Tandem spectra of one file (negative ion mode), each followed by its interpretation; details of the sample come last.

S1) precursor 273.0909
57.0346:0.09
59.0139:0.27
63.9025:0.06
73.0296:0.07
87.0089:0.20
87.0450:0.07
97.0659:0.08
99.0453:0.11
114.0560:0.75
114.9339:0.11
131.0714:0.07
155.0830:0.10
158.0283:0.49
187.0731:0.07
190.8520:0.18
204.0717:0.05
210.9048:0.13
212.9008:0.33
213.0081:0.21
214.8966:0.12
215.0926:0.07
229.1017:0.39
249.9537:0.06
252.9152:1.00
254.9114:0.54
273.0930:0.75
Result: Precursor loses CO2 to 229.1017.

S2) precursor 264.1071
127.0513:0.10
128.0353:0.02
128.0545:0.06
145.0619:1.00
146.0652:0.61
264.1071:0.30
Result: [M-H]- of C13H16N2O4, probably Phenylacetylglutamine, NC(=O)CCC(NC(=O)Cc1ccccc1)C(=O)O. What was isolated is the M+1 isotope of that ion.

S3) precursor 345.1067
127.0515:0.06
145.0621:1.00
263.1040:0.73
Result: Ion formula probably C15H16F3N2O4-.
Fragment ions: 263.1040 = C13H15N2O4- loss of C2HF3 | 145.0621 = C5H9N2O3-
Possible structures for C15H17F3N2O4 [M-H]- (probability): NC(=O)CCC(NC(=O)CCc1cccc(C(F)(F)F)c1)C(=O)O (in silico) 0.11 | something else 0.89

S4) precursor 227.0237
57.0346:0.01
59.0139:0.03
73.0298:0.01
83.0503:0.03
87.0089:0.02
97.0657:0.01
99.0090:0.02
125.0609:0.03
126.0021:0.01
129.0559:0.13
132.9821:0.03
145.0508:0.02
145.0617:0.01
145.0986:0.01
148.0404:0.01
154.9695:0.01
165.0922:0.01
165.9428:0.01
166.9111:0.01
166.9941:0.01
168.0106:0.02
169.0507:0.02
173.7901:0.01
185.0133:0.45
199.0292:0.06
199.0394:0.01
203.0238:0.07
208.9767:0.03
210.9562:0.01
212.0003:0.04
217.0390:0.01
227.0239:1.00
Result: Precursor loses CO to 199.0292, C2H2O to 185.0133.

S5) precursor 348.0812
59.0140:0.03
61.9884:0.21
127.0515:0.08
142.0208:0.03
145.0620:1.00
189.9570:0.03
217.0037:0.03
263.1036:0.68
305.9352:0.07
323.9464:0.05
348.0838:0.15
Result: Not annotated.

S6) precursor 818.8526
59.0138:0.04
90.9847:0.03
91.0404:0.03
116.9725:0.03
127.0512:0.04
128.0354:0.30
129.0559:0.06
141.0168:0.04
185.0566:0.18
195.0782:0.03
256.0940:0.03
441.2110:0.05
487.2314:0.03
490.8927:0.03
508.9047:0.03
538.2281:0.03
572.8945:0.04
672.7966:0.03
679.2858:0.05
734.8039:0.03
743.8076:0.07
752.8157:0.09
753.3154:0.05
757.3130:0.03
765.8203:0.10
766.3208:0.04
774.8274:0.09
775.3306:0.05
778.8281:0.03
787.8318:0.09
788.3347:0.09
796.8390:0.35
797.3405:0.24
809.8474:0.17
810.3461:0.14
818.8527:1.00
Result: Unassigned.

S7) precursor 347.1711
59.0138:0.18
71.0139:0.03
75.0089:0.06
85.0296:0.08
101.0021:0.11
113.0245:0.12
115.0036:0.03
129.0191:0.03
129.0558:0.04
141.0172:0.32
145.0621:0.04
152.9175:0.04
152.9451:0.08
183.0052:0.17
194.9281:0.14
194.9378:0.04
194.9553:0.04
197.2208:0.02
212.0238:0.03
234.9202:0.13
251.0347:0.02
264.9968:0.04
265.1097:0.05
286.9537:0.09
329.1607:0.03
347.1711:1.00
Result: Ion C16H27O8-, likely [M-H]- of C16H28O8; structure open.

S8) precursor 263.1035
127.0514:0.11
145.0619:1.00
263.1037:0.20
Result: [M-H]- of C13H16N2O4, probably Phenylacetylglutamine, NC(=O)CCC(NC(=O)Cc1ccccc1)C(=O)O.
Fragment ions: 263.1037 = C13H15N2O4- (precursor) | 145.0619 = C5H9N2O3- (*NC(CCC(N)=O)C(=O)O) | 127.0514 = C5H7N2O2-
Possible structures for C13H16N2O4 [M-H]- (probability): Phenylacetylglutamine, NC(=O)CCC(NC(=O)Cc1ccccc1)C(=O)O 0.82 | something else 0.18

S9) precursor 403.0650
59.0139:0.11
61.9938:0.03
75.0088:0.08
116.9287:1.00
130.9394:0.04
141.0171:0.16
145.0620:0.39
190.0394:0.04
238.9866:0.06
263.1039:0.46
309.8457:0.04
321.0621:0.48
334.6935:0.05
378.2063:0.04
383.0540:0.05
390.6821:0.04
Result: No annotation.

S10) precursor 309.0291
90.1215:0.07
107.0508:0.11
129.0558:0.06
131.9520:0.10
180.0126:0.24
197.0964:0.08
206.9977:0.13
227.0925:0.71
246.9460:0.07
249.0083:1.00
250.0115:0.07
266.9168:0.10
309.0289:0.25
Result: Precursor loses C2H4O2 to 249.0083.

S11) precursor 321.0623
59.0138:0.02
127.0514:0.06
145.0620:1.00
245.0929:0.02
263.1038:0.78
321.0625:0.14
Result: Not annotated.

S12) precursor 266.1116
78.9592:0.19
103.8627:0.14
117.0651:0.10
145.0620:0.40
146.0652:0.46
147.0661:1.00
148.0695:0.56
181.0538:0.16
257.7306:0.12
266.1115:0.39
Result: Unassigned.

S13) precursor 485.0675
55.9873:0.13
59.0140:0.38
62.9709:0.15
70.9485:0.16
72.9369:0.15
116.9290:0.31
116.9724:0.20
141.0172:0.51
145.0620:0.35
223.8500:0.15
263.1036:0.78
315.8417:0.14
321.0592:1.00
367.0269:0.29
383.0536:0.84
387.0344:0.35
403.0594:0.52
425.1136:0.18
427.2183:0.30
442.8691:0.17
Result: No annotation.

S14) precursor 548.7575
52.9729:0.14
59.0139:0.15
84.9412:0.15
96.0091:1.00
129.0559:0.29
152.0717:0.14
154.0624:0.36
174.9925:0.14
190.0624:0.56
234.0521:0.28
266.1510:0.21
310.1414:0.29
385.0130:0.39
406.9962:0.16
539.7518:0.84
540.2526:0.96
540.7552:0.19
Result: Unassigned.

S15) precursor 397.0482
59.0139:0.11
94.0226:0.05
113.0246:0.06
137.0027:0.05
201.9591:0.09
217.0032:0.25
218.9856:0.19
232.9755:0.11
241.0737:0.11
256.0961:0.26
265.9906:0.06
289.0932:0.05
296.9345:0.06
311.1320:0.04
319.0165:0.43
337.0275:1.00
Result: Precursor loses C2H4O2 to 337.0275.

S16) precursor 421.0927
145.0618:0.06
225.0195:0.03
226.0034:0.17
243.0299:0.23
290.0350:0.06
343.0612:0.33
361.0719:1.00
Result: Ion formula probably C23H17O8-.
Fragment ions: 361.0719 = C21H13O6- loss of C2H4O2 | 343.0612 = C21H11O5- loss of C2H6O3 | 243.0299 = C13H7O5-
